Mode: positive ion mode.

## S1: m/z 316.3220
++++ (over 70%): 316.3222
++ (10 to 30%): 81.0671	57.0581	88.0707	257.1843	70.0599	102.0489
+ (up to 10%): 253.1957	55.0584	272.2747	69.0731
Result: Tentative composition C19H42NO2+. Elutes at 27.3 min.

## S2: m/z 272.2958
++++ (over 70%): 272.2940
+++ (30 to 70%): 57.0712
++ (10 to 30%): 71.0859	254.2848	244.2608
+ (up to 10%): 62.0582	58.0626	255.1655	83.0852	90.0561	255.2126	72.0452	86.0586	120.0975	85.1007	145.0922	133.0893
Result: Tentative composition C17H38NO+. A better scan would help confirm this. Elutes at 27.3 min.

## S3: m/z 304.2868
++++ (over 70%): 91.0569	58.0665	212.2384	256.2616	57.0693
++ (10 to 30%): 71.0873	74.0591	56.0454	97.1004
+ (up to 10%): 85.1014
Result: Tentative composition C17H38NO3+. A better scan would help confirm this. Elutes at 27.3 min.

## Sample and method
Organism: Vibrio cholerae
MS platform: 6530A Q-TOF LC/MS
Preparation in this study: Cells washed with PBS, extracted with methanol:acetonitrile:ethyl acetate (1:1:1) by sonication, resuspended in water:acetonitrile 80:20. Nano-LC C18 with Q-TOF 6530 in positive mode, data-dependent MS2.
Medium: Lysogeny Broth
Strain: O1 El Tor A1552 smooth variant
Title: Vibrio cholerae in planktonic and biofilm growth modes exposed to Ag nanoparticles
